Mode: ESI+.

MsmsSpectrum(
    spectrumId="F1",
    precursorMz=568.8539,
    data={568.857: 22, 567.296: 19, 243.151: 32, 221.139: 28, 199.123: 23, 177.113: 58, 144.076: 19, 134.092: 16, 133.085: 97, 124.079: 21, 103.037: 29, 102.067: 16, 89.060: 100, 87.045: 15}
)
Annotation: By mass alone: 89.060 C4H9O2+, 87.045 C4H7O2+. Formula: undetermined. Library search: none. Retention 212 s.

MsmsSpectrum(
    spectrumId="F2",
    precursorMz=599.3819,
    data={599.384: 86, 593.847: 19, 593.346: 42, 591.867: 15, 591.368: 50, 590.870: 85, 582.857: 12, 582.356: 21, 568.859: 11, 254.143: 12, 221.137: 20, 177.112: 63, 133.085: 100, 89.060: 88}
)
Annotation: Mass differences fit NH3 to 582.356. By mass alone: 89.060 C4H9O2+. Formula: undetermined. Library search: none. Retention 213 s.

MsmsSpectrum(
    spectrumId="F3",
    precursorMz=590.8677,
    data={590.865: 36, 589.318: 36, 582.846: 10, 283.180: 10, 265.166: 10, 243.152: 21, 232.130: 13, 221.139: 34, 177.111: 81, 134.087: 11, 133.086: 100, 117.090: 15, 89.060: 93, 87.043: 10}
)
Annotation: By mass alone: 89.060 C4H9O2+. Formula: undetermined. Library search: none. Retention 213 s.

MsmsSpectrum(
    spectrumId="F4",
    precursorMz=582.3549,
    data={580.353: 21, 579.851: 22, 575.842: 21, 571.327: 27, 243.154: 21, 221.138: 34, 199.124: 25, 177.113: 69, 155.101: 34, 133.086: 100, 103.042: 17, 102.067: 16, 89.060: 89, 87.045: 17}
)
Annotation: By mass alone: 89.060 C4H9O2+, 87.045 C4H7O2+. Formula: undetermined. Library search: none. Retention 213 s.

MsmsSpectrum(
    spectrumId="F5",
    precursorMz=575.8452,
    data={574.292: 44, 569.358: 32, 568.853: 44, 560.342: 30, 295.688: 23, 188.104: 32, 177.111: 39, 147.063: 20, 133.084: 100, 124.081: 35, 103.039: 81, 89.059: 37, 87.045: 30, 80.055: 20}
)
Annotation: By mass alone: 103.039 C4H7O3+, 89.059 C4H9O2+. Formula: undetermined. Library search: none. Retention 213 s.

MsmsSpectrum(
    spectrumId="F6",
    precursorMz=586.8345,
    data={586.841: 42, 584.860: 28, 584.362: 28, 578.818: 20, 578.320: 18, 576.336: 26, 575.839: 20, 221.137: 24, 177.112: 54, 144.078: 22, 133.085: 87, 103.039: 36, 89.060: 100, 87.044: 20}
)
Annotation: By mass alone: 103.039 C4H7O3+, 89.060 C4H9O2+, 87.044 C4H7O2+. Formula: undetermined. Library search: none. Retention 213 s.

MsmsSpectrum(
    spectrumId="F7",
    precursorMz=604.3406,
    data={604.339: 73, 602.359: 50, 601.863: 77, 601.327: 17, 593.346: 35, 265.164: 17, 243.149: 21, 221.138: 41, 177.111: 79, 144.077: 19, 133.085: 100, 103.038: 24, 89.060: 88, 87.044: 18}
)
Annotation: By mass alone: 103.038 C4H7O3+, 89.060 C4H9O2+, 87.044 C4H7O2+. Formula: undetermined. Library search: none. Retention 214 s.

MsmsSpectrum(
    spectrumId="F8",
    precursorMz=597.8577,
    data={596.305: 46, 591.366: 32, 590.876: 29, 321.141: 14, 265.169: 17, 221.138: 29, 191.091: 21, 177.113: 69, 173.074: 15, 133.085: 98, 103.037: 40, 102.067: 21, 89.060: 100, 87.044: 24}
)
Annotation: By mass alone: 89.060 C4H9O2+, 87.044 C4H7O2+. Formula: undetermined. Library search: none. Retention 215 s.

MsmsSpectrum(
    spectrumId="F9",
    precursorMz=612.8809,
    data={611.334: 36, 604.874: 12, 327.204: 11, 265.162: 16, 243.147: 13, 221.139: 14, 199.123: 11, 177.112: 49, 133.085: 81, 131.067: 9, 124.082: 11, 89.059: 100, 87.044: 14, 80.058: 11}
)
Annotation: By mass alone: 89.059 C4H9O2+, 87.044 C4H7O2+. Formula: undetermined. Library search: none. Retention 215 s.

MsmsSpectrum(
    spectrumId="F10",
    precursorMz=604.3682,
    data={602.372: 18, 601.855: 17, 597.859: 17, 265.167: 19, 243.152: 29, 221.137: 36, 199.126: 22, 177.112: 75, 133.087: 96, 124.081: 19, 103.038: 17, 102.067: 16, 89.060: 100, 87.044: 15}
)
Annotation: Best ion formula, uncertain: C30H54NO11+. This scan alone may not settle the call. Retention 215 s.
Fragment ions: 87.044 C4H7O2+; 89.060 C4H9O2+; 103.038 C4H7O3+; 221.137 C10H21O5+; 265.167 C15H23NO3+•

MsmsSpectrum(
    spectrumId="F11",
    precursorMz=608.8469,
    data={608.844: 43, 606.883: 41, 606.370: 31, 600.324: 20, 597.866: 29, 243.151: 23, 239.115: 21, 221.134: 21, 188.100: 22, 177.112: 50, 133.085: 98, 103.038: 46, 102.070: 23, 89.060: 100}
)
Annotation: By mass alone: 103.038 C4H7O3+, 89.060 C4H9O2+. Formula: undetermined. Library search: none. Retention 216 s.

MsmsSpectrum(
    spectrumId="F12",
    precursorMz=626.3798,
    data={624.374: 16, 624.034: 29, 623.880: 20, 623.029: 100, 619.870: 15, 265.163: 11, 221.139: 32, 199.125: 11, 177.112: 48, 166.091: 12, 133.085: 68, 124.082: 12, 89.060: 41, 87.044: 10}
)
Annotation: By mass alone: 89.060 C4H9O2+, 87.044 C4H7O2+. Formula: undetermined. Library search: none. Retention 216 s.

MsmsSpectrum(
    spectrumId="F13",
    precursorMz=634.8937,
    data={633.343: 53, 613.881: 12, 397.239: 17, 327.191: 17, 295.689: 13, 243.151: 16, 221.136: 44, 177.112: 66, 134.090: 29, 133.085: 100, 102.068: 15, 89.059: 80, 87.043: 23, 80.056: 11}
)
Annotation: By mass alone: 89.059 C4H9O2+, 87.043 C4H7O2+. Formula: undetermined. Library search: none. Retention 217 s.

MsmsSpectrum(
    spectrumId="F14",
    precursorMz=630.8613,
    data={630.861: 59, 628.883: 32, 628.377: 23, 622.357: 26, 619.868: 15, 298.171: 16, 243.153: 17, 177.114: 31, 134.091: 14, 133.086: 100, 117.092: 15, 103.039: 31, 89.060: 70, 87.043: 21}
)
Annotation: By mass alone: 103.039 C4H7O3+, 89.060 C4H9O2+, 87.043 C4H7O2+. Formula: undetermined. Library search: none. Retention 217 s.

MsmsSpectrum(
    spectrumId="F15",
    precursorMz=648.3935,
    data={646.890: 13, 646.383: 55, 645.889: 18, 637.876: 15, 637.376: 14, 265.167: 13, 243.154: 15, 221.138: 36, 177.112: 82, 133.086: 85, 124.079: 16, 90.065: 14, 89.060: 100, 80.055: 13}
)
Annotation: Best ion formula, uncertain: C32H58NO12+. Retention 218 s.
Fragment ions: 89.060 C4H9O2+; 221.138 C10H21O5+; 265.167 C15H23NO3+•

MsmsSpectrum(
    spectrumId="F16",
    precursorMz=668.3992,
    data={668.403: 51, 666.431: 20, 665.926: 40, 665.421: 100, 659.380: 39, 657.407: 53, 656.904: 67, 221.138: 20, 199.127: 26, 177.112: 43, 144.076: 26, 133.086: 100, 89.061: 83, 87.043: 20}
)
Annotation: By mass alone: 144.076 C5H10N3O2+, 87.043 C4H7O2+. Formula: undetermined. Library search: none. Retention 219 s.

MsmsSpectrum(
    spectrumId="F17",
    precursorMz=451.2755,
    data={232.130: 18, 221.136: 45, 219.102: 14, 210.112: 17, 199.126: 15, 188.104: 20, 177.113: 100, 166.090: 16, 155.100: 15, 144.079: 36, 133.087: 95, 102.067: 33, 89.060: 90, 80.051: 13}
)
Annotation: By mass alone: 89.060 C4H9O2+. Formula: undetermined. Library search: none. Retention 219 s.

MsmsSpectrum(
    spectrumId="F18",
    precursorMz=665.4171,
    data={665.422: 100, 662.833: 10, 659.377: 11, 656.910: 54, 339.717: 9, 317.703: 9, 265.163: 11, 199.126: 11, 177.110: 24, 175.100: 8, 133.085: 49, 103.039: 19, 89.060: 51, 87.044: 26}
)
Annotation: Best ion formula, uncertain: C32H61N2O12+. Another ion of the same compound would help confirm this. Retention 219 s.

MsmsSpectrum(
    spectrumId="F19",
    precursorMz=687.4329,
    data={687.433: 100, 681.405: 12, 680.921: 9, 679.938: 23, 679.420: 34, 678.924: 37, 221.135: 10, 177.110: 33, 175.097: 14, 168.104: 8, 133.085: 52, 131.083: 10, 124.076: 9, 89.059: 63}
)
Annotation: By mass alone: 124.076 C7H10NO+, 89.059 C4H9O2+. Formula: undetermined. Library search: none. Retention 220 s.

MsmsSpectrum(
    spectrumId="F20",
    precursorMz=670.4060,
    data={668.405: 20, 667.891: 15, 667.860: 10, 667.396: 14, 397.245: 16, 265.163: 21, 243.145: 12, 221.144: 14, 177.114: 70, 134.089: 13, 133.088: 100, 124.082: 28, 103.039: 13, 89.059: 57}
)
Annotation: By mass alone: 103.039 C4H7O3+, 89.059 C4H9O2+. Formula: undetermined. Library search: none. Retention 220 s.

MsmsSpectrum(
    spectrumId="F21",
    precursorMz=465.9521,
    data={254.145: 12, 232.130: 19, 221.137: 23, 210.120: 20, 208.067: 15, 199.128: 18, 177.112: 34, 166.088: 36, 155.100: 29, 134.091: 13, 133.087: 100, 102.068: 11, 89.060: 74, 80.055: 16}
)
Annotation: By mass alone: 89.060 C4H9O2+. Formula: undetermined. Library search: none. Retention 221 s.

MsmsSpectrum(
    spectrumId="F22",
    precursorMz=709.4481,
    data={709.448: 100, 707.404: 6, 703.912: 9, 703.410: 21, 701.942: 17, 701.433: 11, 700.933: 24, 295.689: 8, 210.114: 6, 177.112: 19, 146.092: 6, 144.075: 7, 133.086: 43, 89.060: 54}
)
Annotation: Best ion formula, uncertain: C34H65N2O13+. Another ion of the same compound would help confirm this. Retention 221 s.
Fragment ions: 89.060 C4H9O2+; 210.114 C14H14N2+•; 709.448 C34H65N2O13+ (precursor)

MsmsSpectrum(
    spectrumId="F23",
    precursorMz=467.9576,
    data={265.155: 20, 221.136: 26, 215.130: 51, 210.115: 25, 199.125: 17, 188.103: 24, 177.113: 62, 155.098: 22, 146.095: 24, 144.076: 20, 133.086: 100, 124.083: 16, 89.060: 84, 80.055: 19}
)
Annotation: By mass alone: 144.076 C5H10N3O2+, 89.060 C4H9O2+. Formula: undetermined. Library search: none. Retention 221 s.

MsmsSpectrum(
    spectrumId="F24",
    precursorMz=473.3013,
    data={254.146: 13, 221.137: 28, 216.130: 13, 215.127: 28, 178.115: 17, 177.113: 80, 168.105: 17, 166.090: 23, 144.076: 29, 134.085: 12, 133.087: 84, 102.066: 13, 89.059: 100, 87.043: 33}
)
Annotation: By mass alone: 89.059 C4H9O2+, 87.043 C4H7O2+. Formula: undetermined. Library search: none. Retention 221 s.

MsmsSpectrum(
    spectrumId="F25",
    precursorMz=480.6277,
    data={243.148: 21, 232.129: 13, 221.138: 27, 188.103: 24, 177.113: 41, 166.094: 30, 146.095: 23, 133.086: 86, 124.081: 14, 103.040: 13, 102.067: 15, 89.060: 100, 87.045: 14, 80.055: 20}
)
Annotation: By mass alone: 146.095 C10H12N+, 89.060 C4H9O2+, 87.045 C4H7O2+. Formula: undetermined. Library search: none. Retention 222 s.

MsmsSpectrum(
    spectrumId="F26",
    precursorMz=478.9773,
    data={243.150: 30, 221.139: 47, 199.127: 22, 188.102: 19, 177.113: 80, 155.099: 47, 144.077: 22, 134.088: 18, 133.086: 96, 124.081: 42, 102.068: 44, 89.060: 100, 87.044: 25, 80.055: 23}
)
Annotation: By mass alone: 89.060 C4H9O2+, 87.044 C4H7O2+. Formula: undetermined. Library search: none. Retention 222 s.

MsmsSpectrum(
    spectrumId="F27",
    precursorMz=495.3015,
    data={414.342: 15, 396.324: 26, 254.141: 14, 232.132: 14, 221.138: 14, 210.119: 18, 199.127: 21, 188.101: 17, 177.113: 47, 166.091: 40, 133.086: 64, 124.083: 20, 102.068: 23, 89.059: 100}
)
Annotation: By mass alone: 89.059 C4H9O2+. Formula: undetermined. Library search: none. Retention 223 s.

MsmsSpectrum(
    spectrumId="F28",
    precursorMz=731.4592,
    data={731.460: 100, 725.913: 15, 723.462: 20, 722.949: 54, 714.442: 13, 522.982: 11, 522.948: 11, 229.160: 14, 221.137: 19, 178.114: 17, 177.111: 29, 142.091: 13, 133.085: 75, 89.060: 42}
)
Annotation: By mass alone: 89.060 C4H9O2+. Formula: undetermined. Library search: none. Retention 224 s.

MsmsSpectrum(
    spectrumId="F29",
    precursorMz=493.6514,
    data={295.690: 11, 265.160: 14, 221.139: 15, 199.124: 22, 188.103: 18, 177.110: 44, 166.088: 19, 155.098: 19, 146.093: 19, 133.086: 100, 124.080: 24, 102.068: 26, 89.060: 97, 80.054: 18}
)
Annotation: By mass alone: 89.060 C4H9O2+. Formula: undetermined. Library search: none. Retention 224 s.

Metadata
Sample origin: Homo sapiens
Instrument: maXis
Study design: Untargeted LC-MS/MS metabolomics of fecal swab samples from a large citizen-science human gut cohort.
Clinical group: unhealthy (not otherwise specified)
Extract: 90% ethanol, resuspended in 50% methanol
Material: feces
Study: AmericanGut3K dataset
Tags: Fecal
